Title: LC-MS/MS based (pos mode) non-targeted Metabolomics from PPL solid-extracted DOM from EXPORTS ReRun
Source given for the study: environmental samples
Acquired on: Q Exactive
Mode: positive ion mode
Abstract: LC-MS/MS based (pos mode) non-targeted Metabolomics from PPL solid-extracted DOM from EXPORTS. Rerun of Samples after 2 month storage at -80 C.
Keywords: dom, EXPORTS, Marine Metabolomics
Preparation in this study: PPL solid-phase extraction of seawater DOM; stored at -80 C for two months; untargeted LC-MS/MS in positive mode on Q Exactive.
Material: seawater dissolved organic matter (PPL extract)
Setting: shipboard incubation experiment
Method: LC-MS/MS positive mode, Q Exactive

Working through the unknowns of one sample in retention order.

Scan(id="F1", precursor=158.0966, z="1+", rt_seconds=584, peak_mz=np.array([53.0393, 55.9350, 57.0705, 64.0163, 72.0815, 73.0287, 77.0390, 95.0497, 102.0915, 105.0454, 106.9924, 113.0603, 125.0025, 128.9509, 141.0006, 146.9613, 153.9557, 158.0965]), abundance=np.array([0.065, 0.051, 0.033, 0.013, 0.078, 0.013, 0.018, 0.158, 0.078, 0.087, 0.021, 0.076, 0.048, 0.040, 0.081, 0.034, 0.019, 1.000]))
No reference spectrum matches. No confident formula. Small ions: 77.0390 C6H5+.

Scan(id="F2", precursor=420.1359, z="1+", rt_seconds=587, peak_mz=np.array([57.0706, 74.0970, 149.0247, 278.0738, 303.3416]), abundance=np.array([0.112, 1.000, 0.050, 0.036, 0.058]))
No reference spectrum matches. Ranked ion formulas (unconfirmed): C25H23ClNO3+ 0.10. Small ions: 74.0970 C4H12N+.

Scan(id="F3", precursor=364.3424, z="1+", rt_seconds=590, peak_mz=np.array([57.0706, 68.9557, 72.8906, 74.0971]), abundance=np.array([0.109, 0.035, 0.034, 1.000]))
Ion formula probably C20H46NO4+.
Peak formulas, by exact mass: 74.0971 C4H12N+ | 57.0706 C4H9+

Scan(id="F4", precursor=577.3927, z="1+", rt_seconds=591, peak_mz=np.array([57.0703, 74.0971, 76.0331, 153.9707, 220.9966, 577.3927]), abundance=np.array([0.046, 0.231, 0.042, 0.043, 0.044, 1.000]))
Composition C28H58NaO10+; not identified further. Another ion of the same compound would help confirm this.

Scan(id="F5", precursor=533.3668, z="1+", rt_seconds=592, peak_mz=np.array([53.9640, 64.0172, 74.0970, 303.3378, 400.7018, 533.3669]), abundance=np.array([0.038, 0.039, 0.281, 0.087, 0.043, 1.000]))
Ion formula probably C26H54NaO9+. Another ion of the same compound would help confirm this.

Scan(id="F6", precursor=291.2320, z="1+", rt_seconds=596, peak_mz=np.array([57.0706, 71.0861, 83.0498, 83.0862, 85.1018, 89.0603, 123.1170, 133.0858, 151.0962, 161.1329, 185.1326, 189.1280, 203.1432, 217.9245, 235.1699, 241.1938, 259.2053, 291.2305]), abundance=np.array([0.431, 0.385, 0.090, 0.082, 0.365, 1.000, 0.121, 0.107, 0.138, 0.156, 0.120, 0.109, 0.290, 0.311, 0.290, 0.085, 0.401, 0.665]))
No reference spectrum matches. No confident formula. Neutral losses: CH4O to 259.2053, C4H8 to 235.1699. Small ions: 161.1329 C12H17+, 123.1170 C9H15+, 89.0603 C4H9O2+, 85.1018 C6H13+, 83.0862 C6H11+, 83.0498 C5H7O+, 71.0861 C5H11+.

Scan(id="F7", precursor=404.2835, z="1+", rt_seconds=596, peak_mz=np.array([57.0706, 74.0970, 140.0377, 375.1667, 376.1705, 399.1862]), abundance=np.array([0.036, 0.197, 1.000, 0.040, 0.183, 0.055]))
C21H42NO4S+; most likely C21H41NO4S as [M+H]+. No structure assigned.
Candidates for C21H41NO4S [M+H]+, with the chance of each: 0.50 2-[methyl-[(Z)-octadec-9-enoyl]amino]ethanesulfonic acid, CCCCCCCCC=CCCCCCCCC(=O)N(C)CCS(=O)(=O)O | 0.50 other
Peak formulas, by exact mass: 140.0377 C3H10NO3S+ | 74.0970 C4H12N+

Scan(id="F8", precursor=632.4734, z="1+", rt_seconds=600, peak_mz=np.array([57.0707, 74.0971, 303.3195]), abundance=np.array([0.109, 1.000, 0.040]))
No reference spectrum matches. Ranked ion formulas (unconfirmed): C34H66NO9+ 0.33. Small ions: 74.0971 C4H12N+.

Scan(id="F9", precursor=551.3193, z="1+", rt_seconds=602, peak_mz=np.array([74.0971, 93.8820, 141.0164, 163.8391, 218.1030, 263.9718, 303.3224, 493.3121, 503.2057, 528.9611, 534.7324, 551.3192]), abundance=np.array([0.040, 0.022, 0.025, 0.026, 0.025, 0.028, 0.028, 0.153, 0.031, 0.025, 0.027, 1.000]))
Composition C28H48NaO9+; not identified further. Another ion of the same compound would help confirm this.

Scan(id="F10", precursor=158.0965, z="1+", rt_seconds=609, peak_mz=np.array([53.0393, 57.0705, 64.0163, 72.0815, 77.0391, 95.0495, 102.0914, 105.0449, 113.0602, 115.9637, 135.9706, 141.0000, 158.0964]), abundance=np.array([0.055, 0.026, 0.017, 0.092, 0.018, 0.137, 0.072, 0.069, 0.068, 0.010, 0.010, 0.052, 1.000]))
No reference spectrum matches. No confident formula. Small ions: 77.0391 C6H5+, 57.0705 C4H9+.

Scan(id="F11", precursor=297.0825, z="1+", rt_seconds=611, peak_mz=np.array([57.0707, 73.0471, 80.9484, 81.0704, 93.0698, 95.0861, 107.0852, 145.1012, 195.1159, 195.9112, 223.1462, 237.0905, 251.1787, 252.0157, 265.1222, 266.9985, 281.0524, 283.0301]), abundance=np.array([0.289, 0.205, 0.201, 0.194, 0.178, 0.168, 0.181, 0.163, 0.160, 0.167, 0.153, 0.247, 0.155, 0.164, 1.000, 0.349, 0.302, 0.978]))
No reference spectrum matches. No confident formula. Small ions: 95.0861 C7H11+, 93.0698 C7H9+, 81.0704 C6H9+.

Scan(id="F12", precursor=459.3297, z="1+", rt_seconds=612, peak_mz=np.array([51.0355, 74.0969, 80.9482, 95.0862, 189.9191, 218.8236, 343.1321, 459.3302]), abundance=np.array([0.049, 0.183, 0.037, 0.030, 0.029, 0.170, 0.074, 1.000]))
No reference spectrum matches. No confident formula. Small ions: 95.0862 C7H11+, 74.0969 C4H12N+.

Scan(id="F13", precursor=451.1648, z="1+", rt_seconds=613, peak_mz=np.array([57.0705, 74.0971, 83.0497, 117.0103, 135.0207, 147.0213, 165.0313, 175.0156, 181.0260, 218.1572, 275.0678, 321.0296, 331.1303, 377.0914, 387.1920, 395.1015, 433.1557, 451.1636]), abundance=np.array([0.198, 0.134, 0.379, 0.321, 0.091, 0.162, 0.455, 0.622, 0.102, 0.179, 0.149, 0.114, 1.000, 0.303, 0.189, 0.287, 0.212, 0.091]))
Ion formula probably C19H33O8P2+.
Peak formulas, by exact mass: 451.1636 C19H33O8P2+ (precursor) | 433.1557 C19H31O7P2+ (loss of H2O) | 321.0296 C11H15O7P2+ (loss of C8H18O) | 181.0260 C5H10O5P+ | 175.0156 C6H8O4P+ | 165.0313 C5H10O4P+ | 147.0213 C5H8O3P+ | 135.0207 C4H8O3P+ | 83.0497 C5H7O+ | 57.0705 C4H9+

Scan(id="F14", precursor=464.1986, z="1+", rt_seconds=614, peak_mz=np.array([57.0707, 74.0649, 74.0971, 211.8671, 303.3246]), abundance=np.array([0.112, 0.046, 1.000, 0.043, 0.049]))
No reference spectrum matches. Ranked ion formulas (unconfirmed): C27H31NO4P+ 0.50. If right, neutral C27H30NO4P, [M+H]+. Under C27H31NO4P+: peaks explained: 74.0971 C4H12N+, 57.0707 C4H9+.

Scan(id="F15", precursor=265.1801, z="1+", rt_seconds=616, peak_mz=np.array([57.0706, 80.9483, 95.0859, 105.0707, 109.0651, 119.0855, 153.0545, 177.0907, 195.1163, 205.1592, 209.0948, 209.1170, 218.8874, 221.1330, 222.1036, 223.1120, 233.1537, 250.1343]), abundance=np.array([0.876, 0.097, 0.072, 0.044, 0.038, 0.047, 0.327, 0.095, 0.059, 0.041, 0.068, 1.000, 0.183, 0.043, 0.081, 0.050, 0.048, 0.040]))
Tentatively Methyl 3,5-di-tert-butyl-4-hydroxybenzoate, COC(=O)c1cc(C(C)(C)C)c(O)c(C(C)(C)C)c1 (C16H24O3, [M+H]+).
Candidates for C16H24O3 [M+H]+, with the chance of each: 0.50 Methyl 3,5-di-tert-butyl-4-hydroxybenzoate, COC(=O)c1cc(C(C)(C)C)c(O)c(C(C)(C)C)c1 | 0.50 other
Peak formulas, by exact mass: 233.1537 C15H21O2+ (loss of CH4O) | 209.1170 C12H17O3+ (loss of C4H8) | 205.1592 C14H21O+ (loss of C2H4O2) | 177.0907 C11H13O2+ (loss of C5H12O) | 153.0545 C8H9O3+ (loss of C8H16) | 119.0855 C9H11+ (loss of C7H14O3) | 105.0707 C8H9+ (loss of C8H16O3) | 95.0859 C7H11+ (loss of C9H14O3) | 57.0706 C4H9+

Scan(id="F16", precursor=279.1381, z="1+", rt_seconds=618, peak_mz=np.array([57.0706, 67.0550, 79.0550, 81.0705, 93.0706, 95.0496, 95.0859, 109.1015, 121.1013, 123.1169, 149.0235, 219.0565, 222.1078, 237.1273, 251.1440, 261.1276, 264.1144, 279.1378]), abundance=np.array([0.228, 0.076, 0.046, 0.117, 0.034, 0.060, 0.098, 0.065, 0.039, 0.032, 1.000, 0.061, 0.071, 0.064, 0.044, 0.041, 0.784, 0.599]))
Composition C19H19O2+; not identified further.
Peak formulas, by exact mass: 279.1378 C19H19O2+ (precursor) | 264.1144 C18H16O2+• | 261.1276 C19H17O+ (loss of H2O) | 251.1440 C18H19O+ (loss of CO) | 237.1273 C17H17O+ (loss of C2H2O) | 109.1015 C8H13+ (loss of C11H6O2) | 95.0859 C7H11+ (loss of C12H8O2) | 95.0496 C6H7O+ (loss of C13H12O) | 81.0705 C6H9+ (loss of C13H10O2) | 79.0550 C6H7+ | 67.0550 C5H7+ | 57.0706 C4H9+

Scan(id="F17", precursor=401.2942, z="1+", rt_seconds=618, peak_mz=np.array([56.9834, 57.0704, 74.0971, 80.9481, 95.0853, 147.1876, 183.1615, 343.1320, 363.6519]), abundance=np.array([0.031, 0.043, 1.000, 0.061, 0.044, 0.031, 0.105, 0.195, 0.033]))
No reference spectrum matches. Ranked ion formulas (unconfirmed): C28H37N2+ 0.09. Small ions: 74.0971 C4H12N+.

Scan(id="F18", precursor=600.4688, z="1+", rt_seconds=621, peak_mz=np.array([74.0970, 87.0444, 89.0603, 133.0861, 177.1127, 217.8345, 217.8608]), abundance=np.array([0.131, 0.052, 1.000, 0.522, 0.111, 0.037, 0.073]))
Likely Polidocanol, CCCCCCCCCCCCOCCOCCOCCOCCOCCOCCOCCOCCOCCO or a close isomer (C30H62O10, [M+NH4]+).
Candidates for C30H62O10 [M+NH4]+, with the chance of each: 0.87 Polidocanol, CCCCCCCCCCCCOCCOCCOCCOCCOCCOCCOCCOCCOCCO | 0.13 other
Peak formulas, by exact mass: 177.1127 C8H17O4+ | 133.0861 C6H13O3+ | 89.0603 C4H9O2+ | 87.0444 C4H7O2+

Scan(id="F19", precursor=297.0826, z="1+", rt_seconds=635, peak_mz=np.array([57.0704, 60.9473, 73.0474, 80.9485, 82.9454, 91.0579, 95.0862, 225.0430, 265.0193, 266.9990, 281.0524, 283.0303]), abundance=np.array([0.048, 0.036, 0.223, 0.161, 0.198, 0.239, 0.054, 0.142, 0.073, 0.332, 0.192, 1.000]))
Likely iron adduct ion: FeC10H25O4S+.

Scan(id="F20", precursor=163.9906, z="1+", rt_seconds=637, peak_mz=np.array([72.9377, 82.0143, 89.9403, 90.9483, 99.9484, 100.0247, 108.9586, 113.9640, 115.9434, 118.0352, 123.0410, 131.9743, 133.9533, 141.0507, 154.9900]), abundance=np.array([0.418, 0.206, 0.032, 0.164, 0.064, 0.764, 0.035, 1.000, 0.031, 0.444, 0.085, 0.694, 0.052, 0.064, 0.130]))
Likely iron adduct ion: FeC5H6N3+.

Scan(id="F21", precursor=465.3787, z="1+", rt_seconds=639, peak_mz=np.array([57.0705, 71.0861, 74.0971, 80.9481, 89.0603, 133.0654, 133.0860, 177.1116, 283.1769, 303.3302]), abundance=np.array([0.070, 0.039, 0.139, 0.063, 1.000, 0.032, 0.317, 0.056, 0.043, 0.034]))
Tentatively CCCCCCCCCCCCCOCCOCCOCCOCCOCCOCCO or a related isomer (C25H52O7, [M+H]+). Class: Organooxygen compounds.
Candidates for C25H52O7 [M+H]+, with the chance of each: 0.50 CCCCCCCCCCCCCOCCOCCOCCOCCOCCOCCO | 0.04 CC(C)CCCCCCCCCCOCCOCCOCCOCCOCCOCCO | 0.46 other
Peak formulas, by exact mass: 283.1769 C12H27O7+ (loss of C13H26) | 57.0705 C4H9+

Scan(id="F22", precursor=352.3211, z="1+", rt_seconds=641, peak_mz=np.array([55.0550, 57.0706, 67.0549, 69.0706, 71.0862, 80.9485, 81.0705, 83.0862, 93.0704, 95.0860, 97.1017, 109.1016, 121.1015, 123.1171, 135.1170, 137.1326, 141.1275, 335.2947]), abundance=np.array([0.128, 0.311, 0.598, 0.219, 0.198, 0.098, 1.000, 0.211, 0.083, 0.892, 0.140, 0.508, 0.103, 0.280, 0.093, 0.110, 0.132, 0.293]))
Tentatively the lipid FA 22:3 (C22H38O2, [M+NH4]+).
Peak formulas, by exact mass: 335.2947 C22H39O2+ (loss of NH3) | 141.1275 C9H17O+ | 137.1326 C10H17+ | 135.1170 C10H15+ | 123.1171 C9H15+ | 121.1015 C9H13+ | 109.1016 C8H13+ | 97.1017 C7H13+ | 95.0860 C7H11+ | 93.0704 C7H9+ | 83.0862 C6H11+ | 81.0705 C6H9+ | 71.0862 C5H11+ | 69.0706 C5H9+ | 67.0549 C5H7+ | 57.0706 C4H9+ | 55.0550 C4H7+

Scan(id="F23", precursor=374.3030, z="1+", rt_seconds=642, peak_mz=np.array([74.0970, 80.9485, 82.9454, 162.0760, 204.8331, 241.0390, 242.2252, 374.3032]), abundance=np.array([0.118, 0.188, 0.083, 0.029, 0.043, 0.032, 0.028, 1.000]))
Composition C22H41NNaO2+; not identified further. Another ion of the same compound would help confirm this.

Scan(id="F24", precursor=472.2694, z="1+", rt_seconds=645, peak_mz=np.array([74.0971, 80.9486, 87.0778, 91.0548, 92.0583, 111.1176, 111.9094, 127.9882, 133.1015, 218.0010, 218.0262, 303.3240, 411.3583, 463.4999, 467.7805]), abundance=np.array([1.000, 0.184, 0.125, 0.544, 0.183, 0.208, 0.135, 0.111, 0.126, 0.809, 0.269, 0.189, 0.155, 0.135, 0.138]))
Ion formula probably C27H38NO6+. Some main peaks are unassigned, so the spectrum may be mixed.

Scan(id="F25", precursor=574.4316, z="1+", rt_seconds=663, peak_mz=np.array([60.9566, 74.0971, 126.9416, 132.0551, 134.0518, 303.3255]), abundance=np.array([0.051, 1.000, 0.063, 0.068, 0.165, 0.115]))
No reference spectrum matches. Ranked ion formulas (unconfirmed): C31H60NO8+ 0.14. Small ions: 74.0971 C4H12N+.
